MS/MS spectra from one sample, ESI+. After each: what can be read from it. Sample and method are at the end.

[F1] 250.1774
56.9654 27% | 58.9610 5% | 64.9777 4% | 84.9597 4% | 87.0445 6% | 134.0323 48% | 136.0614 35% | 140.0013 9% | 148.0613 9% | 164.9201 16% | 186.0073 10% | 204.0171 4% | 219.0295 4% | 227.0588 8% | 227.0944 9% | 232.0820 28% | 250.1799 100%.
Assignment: Fragments with one fitting formula: 148.0613 C6H6N5+, 136.0614 C5H6N5+, 87.0445 C4H7O2+. Possible markers: 136.0614 (protonated adenine). No formula scored well. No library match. RT = 5114 s

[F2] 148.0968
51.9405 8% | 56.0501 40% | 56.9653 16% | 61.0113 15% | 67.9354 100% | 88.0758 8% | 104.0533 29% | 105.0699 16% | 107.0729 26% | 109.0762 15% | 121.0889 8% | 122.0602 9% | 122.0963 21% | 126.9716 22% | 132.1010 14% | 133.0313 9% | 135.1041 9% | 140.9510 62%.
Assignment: The ion is C6H14NO3+. A better scan would help confirm this. Some main peaks are unassigned, so the spectrum may be mixed. RT = 5110 s

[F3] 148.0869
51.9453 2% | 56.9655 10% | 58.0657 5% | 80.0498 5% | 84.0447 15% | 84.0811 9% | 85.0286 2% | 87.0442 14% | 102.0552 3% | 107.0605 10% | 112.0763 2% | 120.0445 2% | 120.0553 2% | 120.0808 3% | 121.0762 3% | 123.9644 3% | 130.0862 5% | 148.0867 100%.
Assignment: Tentative composition C8H10N3+. RT = 5109 s

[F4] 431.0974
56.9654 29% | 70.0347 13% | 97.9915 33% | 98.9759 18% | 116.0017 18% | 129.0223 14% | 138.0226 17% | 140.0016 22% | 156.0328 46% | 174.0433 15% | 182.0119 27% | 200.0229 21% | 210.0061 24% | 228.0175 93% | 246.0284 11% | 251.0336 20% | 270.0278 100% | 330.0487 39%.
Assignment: Reads as calcium adduct ion (CaC15H23N2O10+). Estimated probability 0.52. RT = 5107 s

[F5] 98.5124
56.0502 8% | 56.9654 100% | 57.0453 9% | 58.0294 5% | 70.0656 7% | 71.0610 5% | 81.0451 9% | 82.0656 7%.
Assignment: No formula scored well. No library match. RT = 5114 s

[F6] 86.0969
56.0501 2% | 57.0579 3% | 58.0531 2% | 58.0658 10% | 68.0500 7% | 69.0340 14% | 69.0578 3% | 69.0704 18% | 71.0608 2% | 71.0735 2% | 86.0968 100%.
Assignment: Losses from the precursor: NH3 to 69.0704, C2H4 to 58.0658. No formula scored well. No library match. RT = 5110 s

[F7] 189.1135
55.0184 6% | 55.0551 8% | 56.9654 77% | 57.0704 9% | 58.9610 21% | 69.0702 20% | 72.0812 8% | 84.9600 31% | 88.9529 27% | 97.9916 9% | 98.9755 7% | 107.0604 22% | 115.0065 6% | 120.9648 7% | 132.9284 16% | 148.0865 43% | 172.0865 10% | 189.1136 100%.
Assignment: Tentative composition C10H13N4+. This spectrum alone may not be enough to confirm it. RT = 5107 s

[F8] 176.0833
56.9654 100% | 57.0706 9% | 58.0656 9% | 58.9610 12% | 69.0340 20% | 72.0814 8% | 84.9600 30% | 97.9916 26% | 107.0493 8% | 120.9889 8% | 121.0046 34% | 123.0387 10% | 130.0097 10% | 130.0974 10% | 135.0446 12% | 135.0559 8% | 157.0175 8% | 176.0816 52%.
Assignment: Fragments with one fitting formula: 130.0974 C5H12N3O+, 107.0493 C7H7O+, 69.0340 C4H5O+, 58.0656 C3H8N+. No formula scored well. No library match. RT = 5108 s

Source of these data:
Mass spectrometer: Q Exactive Plus
This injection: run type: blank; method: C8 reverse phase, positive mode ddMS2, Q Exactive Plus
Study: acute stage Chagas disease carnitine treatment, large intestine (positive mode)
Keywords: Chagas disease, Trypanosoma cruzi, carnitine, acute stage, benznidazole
